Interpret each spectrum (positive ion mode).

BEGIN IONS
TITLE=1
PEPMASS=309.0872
206.084 18 C14H10N2+•
207.090 9
235.087 5 C15H11N2O+
263.082 100 C16H11N2O2+
264.085 13
281.092 10 C16H13N2O3+
END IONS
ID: [M+H]+ of C17H12N2O4, probably Flazin, O=C(O)c1cc2c([nH]c3ccccc32)c(-c2ccc(CO)o2)n1. RT = 4.6 min.
Candidates for C17H12N2O4 [M+H]+, with the chance of each: 0.81 Flazin, O=C(O)c1cc2c([nH]c3ccccc32)c(-c2ccc(CO)o2)n1; 0.19 something else

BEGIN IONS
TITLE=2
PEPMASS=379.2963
123.117 12 C9H15+
135.080 15 C9H11O+
147.080 36 C10H11O+
151.076 24 C9H11O2+
157.101 14 C12H13+
161.097 19 C11H13O+
163.076 32 C10H11O2+
171.117 13 C13H15+
175.076 30 C11H11O2+
175.112 23 C12H15O+
185.096 15 C13H13O+
189.092 12 C12H13O2+
203.107 15 C13H15O2+
227.179 18
245.190 37 C17H25O+
255.175 20
273.185 36
290.211 17 C18H28NO2+
344.259 88 C22H34NO2+
345.262 20
361.286 100 C22H37N2O2+
362.289 19
END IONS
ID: Ion C22H39N2O3+, likely [M+H]+ of C22H38N2O3; structure open. RT = 5.4 min

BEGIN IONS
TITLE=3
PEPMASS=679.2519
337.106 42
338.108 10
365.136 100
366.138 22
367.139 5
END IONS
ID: Ranked ion formulas (unconfirmed): C33H44O13P+ 0.30; C38H40NaO10+ 0.15. RT = 6.5 min

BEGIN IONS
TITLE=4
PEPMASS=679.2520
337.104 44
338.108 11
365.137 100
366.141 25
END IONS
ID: Ranked ion formulas (unconfirmed): C33H44O13P+ 0.19; C38H40NaO10+ 0.14. RT = 5.8 min

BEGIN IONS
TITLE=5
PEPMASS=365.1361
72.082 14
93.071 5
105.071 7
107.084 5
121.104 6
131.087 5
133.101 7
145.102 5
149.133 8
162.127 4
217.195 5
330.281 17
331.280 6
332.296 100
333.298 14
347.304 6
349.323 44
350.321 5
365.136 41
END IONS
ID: Small ions: 149.133 C11H17+, 133.101 C10H13+. RT = 5.6 min

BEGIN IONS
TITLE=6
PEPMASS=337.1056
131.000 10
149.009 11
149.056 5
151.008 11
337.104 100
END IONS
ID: Best ion formula, uncertain: C18H18NaO5+. This ion alone may not settle the call. RT = 6.3 min

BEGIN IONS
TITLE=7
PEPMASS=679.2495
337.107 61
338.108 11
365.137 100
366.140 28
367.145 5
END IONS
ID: Ranked ion formulas (unconfirmed): C27H43N4O14S+ 0.49; C28H44N2O15P+ 0.49. RT = 5.9 min

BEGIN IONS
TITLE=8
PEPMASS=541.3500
150.091 16 C9H12NO+
151.074 6
273.184 6 C18H25O2+
344.258 11 C22H34NO2+
361.284 8 C22H37N2O2+
373.285 8 C23H37N2O2+
439.296 57 C27H39N2O3+
440.300 17
443.327 27 C27H43N2O3+
451.299 22
452.297 6
457.307 100 C27H41N2O4+
458.310 30
469.308 28 C28H41N2O4+
470.311 9
487.317 48 C28H43N2O5+
488.320 11
505.328 16 C28H45N2O6+
506.333 6
523.338 37 C28H47N2O7+
524.341 12
541.350 36 C28H49N2O8+ (precursor)
END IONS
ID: Ion C28H49N2O8+, likely [M+H]+ of C28H48N2O8; structure open. RT = 5.3 min

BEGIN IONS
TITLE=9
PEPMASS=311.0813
92.050 18 C6H6N+ from *c1ccc(N)cc1
108.045 36 C6H6NO+
127.050 4 C5H7N2O2+
154.061 12 C6H8N3O2+ from *Nc1cc(OC)nc(OC)n1
155.069 7
156.012 37 C6H6NO2S+ from *S(=O)(=O)c1ccc(N)cc1
156.077 100 C6H10N3O2+ from *Nc1cc(OC)nc(OC)n1
157.079 6
173.059 7
218.023 8 C6H8N3O4S+ from *S(=O)(=O)Nc1cc(OC)nc(OC)n1
230.080 5
245.103 12 C12H13N4O2+
311.081 18 C12H15N4O4S+ (precursor)
END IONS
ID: [M+H]+ of C12H14N4O4S, probably Sulfadimethoxine, COc1cc(NS(=O)(=O)c2ccc(N)cc2)nc(OC)n1. RT = 4.4 min.
Candidates for C12H14N4O4S [M+H]+, with the chance of each: 0.79 Sulfadimethoxine, COc1cc(NS(=O)(=O)c2ccc(N)cc2)nc(OC)n1; 0.09 sulphamoprine, COc1cc(OC)nc(NS(=O)(=O)c2ccc(N)cc2)n1; 0.05 Sulfadoxine, COc1ncnc(NS(=O)(=O)c2ccc(N)cc2)c1OC; 0.07 something else

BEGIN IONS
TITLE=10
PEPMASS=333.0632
105.034 24 C7H5O+
149.059 100 C9H9O2+
150.064 12
333.064 7 C12H14N4NaO4S+ (precursor)
END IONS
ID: [M+Na]+ of C12H14N4O4S, probably Sulfadimethoxine, COc1cc(NS(=O)(=O)c2ccc(N)cc2)nc(OC)n1. This ion alone may not settle the call. RT = 4.4 min

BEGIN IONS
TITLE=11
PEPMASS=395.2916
81.071 18
109.101 15 C8H13+
135.079 18
147.081 53 C10H11O+
151.075 33 C9H11O2+
161.095 25 C11H13O+
163.077 48
171.117 19 C13H15+
175.075 34 C11H11O2+
175.113 33
203.107 28 C13H15O2+
227.180 22
245.191 51 C17H25O+
255.175 24
273.186 48
330.244 100 C21H32NO2+
331.244 21
359.271 85 C22H35N2O2+
360.254 38 C22H34NO3+
377.280 93 C22H37N2O3+
378.282 20
395.292 28 C22H39N2O4+ (precursor)
END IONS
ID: Ion C22H39N2O4+, likely [M+H]+ of C22H38N2O4; structure open. RT = 5.3 min

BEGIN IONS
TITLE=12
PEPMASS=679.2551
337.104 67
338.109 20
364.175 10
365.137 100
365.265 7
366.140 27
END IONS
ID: Ranked ion formulas (unconfirmed): C28H43N2O17+ 0.18. RT = 5.6 min

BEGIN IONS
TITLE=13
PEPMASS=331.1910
105.034 20 C7H5O+
149.060 100 C9H9O2+
149.131 4
150.064 9
173.130 5
201.128 15 C14H17O+
225.127 5 C16H17O+
313.182 5
END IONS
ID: Composition C20H27O4+; not identified further. This scan alone may not settle the call. RT = 6.6 min

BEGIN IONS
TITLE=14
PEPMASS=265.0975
145.067 3
167.064 6
185.070 15 C11H9N2O+
206.084 77 C14H10N2+•
207.090 25
208.098 7
218.083 4
219.092 18 C15H11N2+
220.100 6
235.085 6
247.087 29 C16H11N2O+
248.094 8 C16H12N2O+•
265.097 100 C16H13N2O2+ (precursor)
END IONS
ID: [M+H]+ of C16H12N2O2, probably Perlolyrine, OCc1ccc(-c2nccc3c2[nH]c2ccccc23)o1. RT = 4.0 min.
Candidates for C16H12N2O2 [M+H]+, with the chance of each: 0.74 Perlolyrine, OCc1ccc(-c2nccc3c2[nH]c2ccccc23)o1; 0.26 something else

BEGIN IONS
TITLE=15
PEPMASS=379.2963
123.117 14 C9H15+
147.081 46 C10H11O+
151.076 28 C9H11O2+
157.101 15 C12H13+
161.097 23 C11H13O+
163.076 39 C10H11O2+
171.117 14 C13H15+
175.076 38 C11H11O2+
175.113 25 C12H15O+
185.096 18 C13H13O+
189.091 15 C12H13O2+
203.107 16 C13H15O2+
227.180 20
245.190 39 C17H25O+
255.174 21
273.185 39
290.211 15 C18H28NO2+
344.259 100 C22H34NO2+
345.263 23
361.285 95 C22H37N2O2+
362.286 21
379.296 30 C22H39N2O3+ (precursor)
END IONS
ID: Ion C22H39N2O3+, likely [M+H]+ of C22H38N2O3; structure open. RT = 5.4 min

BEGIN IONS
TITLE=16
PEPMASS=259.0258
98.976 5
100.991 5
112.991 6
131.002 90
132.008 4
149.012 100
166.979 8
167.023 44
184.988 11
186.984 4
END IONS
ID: Likely metal adduct ion. RT = 6.7 min

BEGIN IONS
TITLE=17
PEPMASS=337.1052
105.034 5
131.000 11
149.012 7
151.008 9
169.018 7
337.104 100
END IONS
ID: Composition C18H18NaO5+; not identified further. This ion alone may not settle the call. RT = 5.7 min

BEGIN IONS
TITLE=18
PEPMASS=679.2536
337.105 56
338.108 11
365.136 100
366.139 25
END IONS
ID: Ranked ion formulas (unconfirmed): C26H44N2NaO17+ 0.09. RT = 7.2 min

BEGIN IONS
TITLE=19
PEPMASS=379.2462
197.009 2
215.024 3
319.227 15 C20H31O3+
335.193 4
379.246 100 C20H36NaO5+ (precursor)
END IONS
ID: Ion C20H36NaO5+, likely [M+Na]+ of C20H36O5; structure open. This scan alone may not settle the call. RT = 6.8 min.
Candidates for C20H36O5 [M+Na]+, with the chance of each: 0.06 13-acetyloxy-12-hydroxyoctadec-9-enoic acid, CCCCCC(OC(C)=O)C(O)CC=CCCCCCCCC(=O)O; 0.05 CCCCCCCCCCCCC(OC(C)=O)C1(O)C(O)C=CC1O; 0.89 something else

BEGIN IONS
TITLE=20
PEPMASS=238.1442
109.065 9 C7H9O+
119.084 5
136.112 25 C9H14N+
137.097 4 C9H13O+
148.076 22 C9H10NO+
149.082 5
150.128 4 C10H16N+
178.123 100 C11H16NO+
179.126 10
238.143 7 C13H20NO3+ (precursor)
END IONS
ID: Ion C13H20NO3+, likely [M+H]+ of C13H19NO3; structure open. RT = 5.4 min

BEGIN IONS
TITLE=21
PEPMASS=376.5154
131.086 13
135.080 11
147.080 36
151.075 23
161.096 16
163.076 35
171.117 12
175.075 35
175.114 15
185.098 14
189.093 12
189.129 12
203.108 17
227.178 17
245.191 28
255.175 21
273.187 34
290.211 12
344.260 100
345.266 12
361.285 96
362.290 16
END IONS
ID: Small ions: 171.117 C13H15+, 131.086 C10H11+. RT = 5.3 min

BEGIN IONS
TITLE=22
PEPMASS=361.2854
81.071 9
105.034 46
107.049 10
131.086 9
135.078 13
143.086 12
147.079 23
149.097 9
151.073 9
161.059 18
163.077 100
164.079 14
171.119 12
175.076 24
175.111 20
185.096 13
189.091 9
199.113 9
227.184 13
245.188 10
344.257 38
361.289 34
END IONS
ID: Composition C22H37N2O2+; not identified further. This scan alone may not settle the call. RT = 5.4 min

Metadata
Source given for the study: food metagenome
MS platform: maXis
Study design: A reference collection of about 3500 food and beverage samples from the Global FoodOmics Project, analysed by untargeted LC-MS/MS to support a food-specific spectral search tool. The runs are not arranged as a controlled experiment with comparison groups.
Sample metadata: material: food and beverage; method: C18 RP-UHPLC, Bruker maXis Impact Q-TOF, positive mode LC-MS/MS; extract: ethanol
Project: Global Foodomics dataset 3500
